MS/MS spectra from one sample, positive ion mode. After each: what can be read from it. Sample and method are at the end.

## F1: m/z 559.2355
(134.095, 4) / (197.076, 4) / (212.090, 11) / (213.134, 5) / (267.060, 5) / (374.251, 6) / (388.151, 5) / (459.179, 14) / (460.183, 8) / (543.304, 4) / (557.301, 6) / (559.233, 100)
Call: Ion C29H36N4NaO4S+, likely [M+Na]+ of C29H36N4O4S; structure open. Class: Carboxylic acids and derivatives. This ion alone may not settle the call. (p = 0.83). RT 216 s.

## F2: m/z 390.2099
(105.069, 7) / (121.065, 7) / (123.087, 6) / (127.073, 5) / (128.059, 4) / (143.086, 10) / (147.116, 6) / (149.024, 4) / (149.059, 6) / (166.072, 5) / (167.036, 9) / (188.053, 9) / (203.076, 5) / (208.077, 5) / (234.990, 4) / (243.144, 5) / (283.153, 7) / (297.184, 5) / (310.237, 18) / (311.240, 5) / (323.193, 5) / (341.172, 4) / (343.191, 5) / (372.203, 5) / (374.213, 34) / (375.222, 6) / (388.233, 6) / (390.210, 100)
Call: By mass alone: 143.086 C11H11+, 105.069 C8H9+. RT 192 s.

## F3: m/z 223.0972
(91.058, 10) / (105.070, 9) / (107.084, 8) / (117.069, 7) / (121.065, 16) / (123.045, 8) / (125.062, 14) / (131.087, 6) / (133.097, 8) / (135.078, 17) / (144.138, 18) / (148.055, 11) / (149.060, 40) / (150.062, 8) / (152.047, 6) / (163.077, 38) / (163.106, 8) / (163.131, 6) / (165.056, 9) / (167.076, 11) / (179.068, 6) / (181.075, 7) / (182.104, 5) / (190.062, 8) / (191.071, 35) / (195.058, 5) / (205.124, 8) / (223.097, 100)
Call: Losses from the precursor: CH4O to 191.071, C2H4O2 to 163.077. Assigned ions: 191.071 C11H11O3+, 149.060 C9H9O2+. Ion C12H15O4+, likely [M+H]+ of C12H14O4; structure open. RT 170 s.

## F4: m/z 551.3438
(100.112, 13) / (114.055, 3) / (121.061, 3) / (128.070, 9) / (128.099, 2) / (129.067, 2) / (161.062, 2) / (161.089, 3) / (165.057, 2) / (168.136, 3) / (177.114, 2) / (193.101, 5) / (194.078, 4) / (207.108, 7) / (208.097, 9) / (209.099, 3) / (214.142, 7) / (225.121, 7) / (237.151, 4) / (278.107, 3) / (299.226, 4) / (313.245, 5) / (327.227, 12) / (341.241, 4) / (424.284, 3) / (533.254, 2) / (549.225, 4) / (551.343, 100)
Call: By mass alone: 114.055 C5H8NO2+, 100.112 C6H14N+. RT 175 s.

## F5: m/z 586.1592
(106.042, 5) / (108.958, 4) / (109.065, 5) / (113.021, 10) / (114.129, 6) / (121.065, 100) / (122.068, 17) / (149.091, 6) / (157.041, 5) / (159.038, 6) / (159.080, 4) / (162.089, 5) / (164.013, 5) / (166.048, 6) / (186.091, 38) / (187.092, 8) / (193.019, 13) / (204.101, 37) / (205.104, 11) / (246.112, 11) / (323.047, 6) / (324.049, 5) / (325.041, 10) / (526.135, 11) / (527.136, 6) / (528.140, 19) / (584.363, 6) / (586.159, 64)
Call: Losses from the precursor: C2H4O2 to 526.135. By mass alone: 149.091 C5H13N2O3+. RT 224 s.

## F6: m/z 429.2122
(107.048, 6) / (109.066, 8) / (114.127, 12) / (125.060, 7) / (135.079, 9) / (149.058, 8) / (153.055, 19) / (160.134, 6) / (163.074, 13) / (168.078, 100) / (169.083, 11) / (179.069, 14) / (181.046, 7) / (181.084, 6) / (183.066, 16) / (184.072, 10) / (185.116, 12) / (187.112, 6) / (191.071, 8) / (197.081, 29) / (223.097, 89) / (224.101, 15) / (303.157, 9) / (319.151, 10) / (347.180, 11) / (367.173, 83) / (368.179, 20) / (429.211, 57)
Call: By mass alone: 160.134 C8H18NO2+, 114.127 C7H16N+. RT 174 s.

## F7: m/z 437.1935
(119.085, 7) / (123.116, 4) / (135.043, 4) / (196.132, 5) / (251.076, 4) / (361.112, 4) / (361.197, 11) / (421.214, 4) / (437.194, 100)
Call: Best ion formula, uncertain: C24H30NaO6+. This scan alone may not settle the call. RT 231 s.

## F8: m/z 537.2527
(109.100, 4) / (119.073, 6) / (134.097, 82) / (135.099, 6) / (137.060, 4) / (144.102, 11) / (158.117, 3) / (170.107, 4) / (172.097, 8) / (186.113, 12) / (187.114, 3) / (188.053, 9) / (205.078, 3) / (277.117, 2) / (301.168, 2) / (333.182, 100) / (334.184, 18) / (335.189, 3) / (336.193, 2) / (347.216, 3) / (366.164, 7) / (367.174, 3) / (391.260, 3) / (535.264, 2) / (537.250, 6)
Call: Main product ions: 333.182 C18H25N2O4+, 134.097 C9H12N+. Ion C29H37N4O4S+, likely [M+H]+ of C29H36N4O4S; structure open. (p = 0.89). RT 213 s.
Chance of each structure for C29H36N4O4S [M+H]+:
  CC(O)C(=O)NC(C(=O)N(C)C(Cc1ccccc1)C(=O)NC(Cc1ccccc1)c1nccs1)C(C)C (in silico) (0.08)
  COCC(=O)NC(C(=O)N(C)C(Cc1ccccc1)C(=O)NC(Cc1ccccc1)c1nccs1)C(C)C (in silico) (0.04)
  other (0.88)

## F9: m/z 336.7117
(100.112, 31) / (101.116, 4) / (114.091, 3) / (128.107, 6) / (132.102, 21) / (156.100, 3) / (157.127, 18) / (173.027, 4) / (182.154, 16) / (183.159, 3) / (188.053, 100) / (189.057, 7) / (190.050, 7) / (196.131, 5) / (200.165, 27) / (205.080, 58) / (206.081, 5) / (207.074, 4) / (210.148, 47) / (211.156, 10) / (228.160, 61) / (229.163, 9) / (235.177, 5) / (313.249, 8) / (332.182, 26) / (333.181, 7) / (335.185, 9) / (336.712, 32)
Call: By mass alone: 132.102 C6H14NO2+, 100.112 C6H14N+. RT 214 s.

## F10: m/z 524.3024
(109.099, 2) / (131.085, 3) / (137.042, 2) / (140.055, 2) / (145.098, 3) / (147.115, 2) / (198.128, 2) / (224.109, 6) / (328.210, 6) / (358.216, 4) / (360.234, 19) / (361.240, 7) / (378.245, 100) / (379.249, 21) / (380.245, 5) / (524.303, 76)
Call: Losses from the precursor: C6H10O4 to 378.245. Best ion formula, uncertain: C28H46NO6S+. (p = 0.68). RT 186 s.

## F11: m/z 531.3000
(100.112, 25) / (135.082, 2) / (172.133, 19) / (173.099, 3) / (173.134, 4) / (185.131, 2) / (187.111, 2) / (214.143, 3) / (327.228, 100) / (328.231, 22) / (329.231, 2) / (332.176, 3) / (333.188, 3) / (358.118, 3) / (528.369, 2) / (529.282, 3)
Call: Fragment formulas: 327.228 C17H31N2O4+, 172.133 C9H18NO2+, 100.112 C6H14N+. Best ion formula, uncertain: C28H43N4O4S+. (p = 0.61). RT 222 s.

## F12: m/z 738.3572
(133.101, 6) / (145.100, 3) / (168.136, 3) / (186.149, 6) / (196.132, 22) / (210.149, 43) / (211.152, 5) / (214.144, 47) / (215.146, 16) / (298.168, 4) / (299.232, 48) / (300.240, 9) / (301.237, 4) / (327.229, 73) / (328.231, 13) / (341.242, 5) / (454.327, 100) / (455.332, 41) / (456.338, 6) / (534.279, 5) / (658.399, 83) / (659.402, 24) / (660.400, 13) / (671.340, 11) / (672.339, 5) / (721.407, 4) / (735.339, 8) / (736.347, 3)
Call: Losses from the precursor: SO3 to 658.399. By mass alone: 133.101 C10H13+. RT 222 s.

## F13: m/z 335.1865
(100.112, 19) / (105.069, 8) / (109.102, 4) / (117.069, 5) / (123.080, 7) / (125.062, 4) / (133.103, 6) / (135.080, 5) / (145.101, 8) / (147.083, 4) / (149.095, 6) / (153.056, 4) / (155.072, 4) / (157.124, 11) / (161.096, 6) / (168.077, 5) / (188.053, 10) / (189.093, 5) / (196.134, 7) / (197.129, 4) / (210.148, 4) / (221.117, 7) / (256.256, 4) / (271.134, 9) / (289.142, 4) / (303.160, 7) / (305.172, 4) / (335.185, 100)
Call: Losses from the precursor: CH4O to 303.160. Main product ions: 271.134 C17H19O3+, 221.117 C13H17O3+, 145.101 C11H13+, 105.069 C8H9+. Best ion formula, uncertain: C19H27O5+. RT 209 s.

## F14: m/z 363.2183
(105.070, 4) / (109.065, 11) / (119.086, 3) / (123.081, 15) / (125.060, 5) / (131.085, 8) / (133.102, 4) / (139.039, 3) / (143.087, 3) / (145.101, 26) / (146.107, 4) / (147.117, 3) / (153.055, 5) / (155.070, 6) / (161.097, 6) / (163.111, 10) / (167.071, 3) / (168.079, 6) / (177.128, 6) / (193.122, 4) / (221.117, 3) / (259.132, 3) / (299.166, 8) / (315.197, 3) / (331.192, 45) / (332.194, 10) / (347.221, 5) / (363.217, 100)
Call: Losses from the precursor: CH4O to 331.192. Peaks explained: 331.192 C20H27O4+, 163.111 C11H15O+, 145.101 C11H13+, 131.085 C10H11+, 123.081 C8H11O+, 109.065 C7H9O+. Ion C21H31O5+, likely [M+H]+ of C21H30O5; structure open. (p = 0.85). RT 217 s.

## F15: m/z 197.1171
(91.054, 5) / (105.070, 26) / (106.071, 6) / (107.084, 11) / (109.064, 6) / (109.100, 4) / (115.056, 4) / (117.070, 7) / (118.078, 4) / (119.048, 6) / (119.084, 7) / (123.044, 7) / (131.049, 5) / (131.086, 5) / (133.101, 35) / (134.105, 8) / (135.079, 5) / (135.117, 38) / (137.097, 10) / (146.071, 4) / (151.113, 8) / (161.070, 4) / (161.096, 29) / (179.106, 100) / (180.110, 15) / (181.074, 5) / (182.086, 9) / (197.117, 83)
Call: Losses from the precursor: H2O to 179.106, 2 H2O to 161.096, CH2O2 + H2O to 133.101. Fragments: 179.106 C11H15O2+, 161.096 C11H13O+, 135.117 C10H15+, 133.101 C10H13+. Likely Loliolide, CC1(C)CC(O)CC2(C)OC(=O)C=C12 (C11H16O3, [M+H]+). (p = 0.81). RT 166 s.
Chance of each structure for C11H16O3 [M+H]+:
  Loliolide, CC1(C)CC(O)CC2(C)OC(=O)C=C12 (0.81)
  other (0.19)

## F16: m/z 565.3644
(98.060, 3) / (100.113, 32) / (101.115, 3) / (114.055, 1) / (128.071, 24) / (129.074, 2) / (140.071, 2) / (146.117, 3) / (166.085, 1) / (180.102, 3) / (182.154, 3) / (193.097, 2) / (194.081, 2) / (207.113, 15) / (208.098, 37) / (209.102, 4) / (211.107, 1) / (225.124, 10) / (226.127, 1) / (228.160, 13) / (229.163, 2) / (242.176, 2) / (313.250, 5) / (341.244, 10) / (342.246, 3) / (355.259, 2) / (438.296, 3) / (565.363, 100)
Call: By mass alone: 140.071 C7H10NO2+, 128.071 C6H10NO2+, 100.113 C6H14N+. RT 178 s.

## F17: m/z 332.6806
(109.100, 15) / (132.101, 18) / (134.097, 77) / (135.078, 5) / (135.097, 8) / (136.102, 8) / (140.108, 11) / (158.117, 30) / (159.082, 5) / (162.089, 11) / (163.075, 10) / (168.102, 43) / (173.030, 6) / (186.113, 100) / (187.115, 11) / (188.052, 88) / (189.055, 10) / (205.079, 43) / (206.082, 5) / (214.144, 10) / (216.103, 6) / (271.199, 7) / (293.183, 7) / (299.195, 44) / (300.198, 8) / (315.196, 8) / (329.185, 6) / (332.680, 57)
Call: Unknown. RT 189 s.

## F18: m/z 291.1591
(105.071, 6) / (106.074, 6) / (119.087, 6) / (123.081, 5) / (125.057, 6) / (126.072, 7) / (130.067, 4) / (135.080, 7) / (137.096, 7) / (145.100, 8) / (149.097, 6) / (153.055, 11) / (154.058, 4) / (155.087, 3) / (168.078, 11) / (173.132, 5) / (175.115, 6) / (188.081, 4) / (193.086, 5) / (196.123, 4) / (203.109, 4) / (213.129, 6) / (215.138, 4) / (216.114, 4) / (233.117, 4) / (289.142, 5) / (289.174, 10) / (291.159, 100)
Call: Losses from the precursor: C6H10O4 to 145.100. Peaks explained: 153.055 C8H9O3+, 145.100 C11H13+, 137.096 C9H13O+, 135.080 C9H11O+. The ion is C17H23O4+. RT 191 s.

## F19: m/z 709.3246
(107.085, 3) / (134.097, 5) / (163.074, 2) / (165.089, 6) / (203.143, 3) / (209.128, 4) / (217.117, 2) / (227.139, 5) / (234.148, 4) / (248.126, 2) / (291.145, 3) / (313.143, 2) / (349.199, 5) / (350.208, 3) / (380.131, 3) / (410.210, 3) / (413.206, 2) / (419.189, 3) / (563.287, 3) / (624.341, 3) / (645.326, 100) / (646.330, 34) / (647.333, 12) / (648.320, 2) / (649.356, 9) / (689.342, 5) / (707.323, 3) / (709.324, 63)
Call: Best ion formula, uncertain: C35H50N4NaO8S+. This ion alone may not settle the call. (p = 0.76). RT 192 s.

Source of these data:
Species: Cyanobacteria
MS platform: maXis
Title: Cyanobacteria Plate 32 33 34
